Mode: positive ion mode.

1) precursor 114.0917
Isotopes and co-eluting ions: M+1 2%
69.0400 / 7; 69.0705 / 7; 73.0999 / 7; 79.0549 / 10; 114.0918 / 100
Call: Ion formula C6H12NO+; adduct and structure open. A better scan would help confirm this. RT = 203 s.
Peaks: 69.0705 C5H9+ (loss of CH3NO) | 79.0549 C6H7+ (loss of H2O + NH3) | 114.0918 precursor

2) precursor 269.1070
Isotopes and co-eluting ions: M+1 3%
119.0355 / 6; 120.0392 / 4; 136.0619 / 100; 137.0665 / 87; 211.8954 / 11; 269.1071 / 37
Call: Ion formula C10H14N5O4+; adduct and structure open. Likely class: Purine nucleosides. What was isolated is the M+1 isotope of that ion. RT = 340 s

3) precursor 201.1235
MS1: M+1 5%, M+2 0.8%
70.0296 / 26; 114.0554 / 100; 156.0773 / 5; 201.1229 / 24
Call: Likely dimorpholin-4-ylmethanone, O=C(N1CCOCC1)N1CCOCC1 (C9H16N2O3, [M+H]+). Likely class: Oxazinanes. RT = 190 s.
Candidates for C9H16N2O3 [M+H]+, with the chance of each: dimorpholin-4-ylmethanone, O=C(N1CCOCC1)N1CCOCC1: 72% | not listed: 28%
Peaks: 70.0296 C3H4NO+ | 114.0554 C5H8NO2+ from *C(=O)N1CCOCC1 | 201.1229 precursor

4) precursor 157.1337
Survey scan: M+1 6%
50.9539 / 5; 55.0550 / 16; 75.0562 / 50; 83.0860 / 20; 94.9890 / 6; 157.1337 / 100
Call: C8H17N2O+; most likely C8H16N2O as [M+H]+. No structure assigned. RT = 193 s.
Candidates for C8H16N2O [M+H]+, with the chance of each: 1-cyclohexyl-3-methylurea, CNC(=O)NC1CCCCC1: 17% | 2-amino-N-cyclohexylacetamide, NCC(=O)NC1CCCCC1: 4% | not listed: 79%
Peaks: 55.0550 C4H7+ | 75.0562 C2H7N2O+ (loss of C6H10) | 83.0860 C6H11+ (loss of C2H6N2O) | 157.1337 precursor

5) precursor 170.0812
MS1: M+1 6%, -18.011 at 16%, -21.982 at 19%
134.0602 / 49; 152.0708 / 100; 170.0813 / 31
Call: C8H12NO3+; most likely C8H11NO3 as [M+H]+. No structure assigned. RT = 300 s.
Candidates for C8H11NO3 [M+H]+, with the chance of each: pyridoxine, Cc1ncc(CO)c(CO)c1O: 16% | not listed: 84%
Peaks: 134.0602 C8H8NO+ (loss of 2 H2O) | 152.0708 C8H10NO2+ (loss of H2O) | 170.0813 precursor

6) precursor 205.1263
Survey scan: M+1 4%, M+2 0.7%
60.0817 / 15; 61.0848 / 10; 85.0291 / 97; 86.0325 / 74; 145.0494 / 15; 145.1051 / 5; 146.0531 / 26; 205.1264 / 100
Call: Ion formula C9H18NO4+; adduct and structure open. Likely class: Carboxylic acids and derivatives. What was isolated is the M+1 isotope of that ion. RT = 451 s

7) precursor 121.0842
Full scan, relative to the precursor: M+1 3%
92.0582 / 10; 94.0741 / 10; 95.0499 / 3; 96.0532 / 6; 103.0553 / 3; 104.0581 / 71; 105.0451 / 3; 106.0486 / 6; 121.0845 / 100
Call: Ion formula C8H10N+; adduct and structure open. What was isolated is the M+1 isotope of that ion. RT = 407 s

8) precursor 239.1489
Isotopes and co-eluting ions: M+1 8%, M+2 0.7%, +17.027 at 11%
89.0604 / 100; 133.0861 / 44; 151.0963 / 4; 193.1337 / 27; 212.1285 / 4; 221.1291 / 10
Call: [M+H]+ of C10H22O6; best candidate, uncertain: pentaethylene glycol, OCCOCCOCCOCCOCCO. Likely class: Organooxygen compounds. RT = 196 s.
Candidates for C10H22O6 [M+H]+, with the chance of each: pentaethylene glycol, OCCOCCOCCOCCOCCO: 60% | not listed: 40%
Peaks: 89.0604 C4H9O2+ | 133.0861 C6H13O3+ | 151.0963 C6H15O4+ (loss of C4H8O2)

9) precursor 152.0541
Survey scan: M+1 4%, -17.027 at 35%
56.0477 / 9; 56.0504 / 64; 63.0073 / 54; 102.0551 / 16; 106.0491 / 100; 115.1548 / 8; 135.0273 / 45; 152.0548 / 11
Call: Precursor loses NH3 to 135.0273, CH2O2 to 106.0491. RT = 482 s

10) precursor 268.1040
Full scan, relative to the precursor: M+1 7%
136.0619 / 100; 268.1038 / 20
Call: [M+H]+ of C10H13N5O4; best candidate, uncertain: Adenosine, Nc1ncnc2c1ncn2C1OC(CO)C(O)C1O. RT = 333 s.
Candidates for C10H13N5O4 [M+H]+, with the chance of each: Adenosine, Nc1ncnc2c1ncn2C1OC(CO)C(O)C1O: 54% | not listed: 46%
Peaks: 136.0619 C5H6N5+ | 268.1038 precursor

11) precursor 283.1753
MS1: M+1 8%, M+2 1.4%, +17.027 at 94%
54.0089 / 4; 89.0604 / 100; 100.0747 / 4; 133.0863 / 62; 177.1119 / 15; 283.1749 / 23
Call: Likely Hexaethylene glycol, OCCOCCOCCOCCOCCOCCO (C12H26O7, [M+H]+). Likely class: Organooxygen compounds. RT = 193 s.
Candidates for C12H26O7 [M+H]+, with the chance of each: Hexaethylene glycol, OCCOCCOCCOCCOCCOCCO: 82% | not listed: 18%
Peaks: 89.0604 C4H9O2+ from *CCOCCO | 133.0863 C6H13O3+ from *CCOCCOCCO | 177.1119 C8H17O4+ from *CCOCCOCCOCCO | 283.1749 precursor

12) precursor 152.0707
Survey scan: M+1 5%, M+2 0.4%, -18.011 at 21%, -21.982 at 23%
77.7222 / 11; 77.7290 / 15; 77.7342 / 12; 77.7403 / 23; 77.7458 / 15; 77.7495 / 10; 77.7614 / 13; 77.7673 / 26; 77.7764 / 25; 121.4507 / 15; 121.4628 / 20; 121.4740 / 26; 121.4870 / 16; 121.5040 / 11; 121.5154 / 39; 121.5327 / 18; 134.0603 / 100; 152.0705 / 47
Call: Ion formula C8H10NO2+; adduct and structure open. A better scan would help confirm this. Much of the strong signal is not assigned to this ion. RT = 307 s

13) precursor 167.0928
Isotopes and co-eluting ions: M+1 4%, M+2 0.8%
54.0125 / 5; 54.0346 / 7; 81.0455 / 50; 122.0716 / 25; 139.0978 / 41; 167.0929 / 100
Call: [M+H]+ of C7H10N4O; best candidate, uncertain: 4-amino-5-formamidomethyl-2-methylpyrimidine, Cc1ncc(CNC=O)c(N)n1. Likely class: Diazines. RT = 267 s.
Candidates for C7H10N4O [M+H]+, with the chance of each: 4-amino-5-formamidomethyl-2-methylpyrimidine, Cc1ncc(CNC=O)c(N)n1: 66% | not listed: 34%
Peaks: 54.0346 C3H4N+ | 81.0455 C4H5N2+ (loss of C3H6N2O) | 122.0716 C6H8N3+ (loss of CH3NO) | 139.0978 C6H11N4+ (loss of CO) | 167.0929 precursor

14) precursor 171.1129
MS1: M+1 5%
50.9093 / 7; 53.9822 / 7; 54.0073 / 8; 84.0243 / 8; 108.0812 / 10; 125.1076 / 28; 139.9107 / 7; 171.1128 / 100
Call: Ion formula C8H15N2O2+; adduct and structure open. RT = 331 s

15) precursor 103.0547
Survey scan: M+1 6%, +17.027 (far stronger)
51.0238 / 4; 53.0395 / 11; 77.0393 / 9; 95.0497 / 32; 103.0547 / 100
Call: Ion formula C8H7+; adduct and structure open. RT = 407 s

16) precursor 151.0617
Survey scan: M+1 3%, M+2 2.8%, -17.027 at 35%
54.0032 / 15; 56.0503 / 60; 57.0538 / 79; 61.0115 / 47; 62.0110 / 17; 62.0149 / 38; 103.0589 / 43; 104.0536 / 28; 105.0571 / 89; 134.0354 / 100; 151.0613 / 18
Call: Ion formula C5H12NO2S+; adduct and structure open. What was isolated is the M+1 isotope of that ion. RT = 483 s

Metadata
Species: Homo sapiens
Mass spectrometer: Thermo Q Exactive HF hybrid Orbitrap
Material: cultured PDAC cells
Treatment: DON (6-diazo-5-oxo-L-norleucine)
Run details: chromatography: HILIC; WatersTM CSH-C18 (2.1 x100 mm, 1.7 μm)
Study: Targeting Pancreatic Cancer Metabolic Dependencies through Glutamine Antagonism (Lipidomics-human)
Accession: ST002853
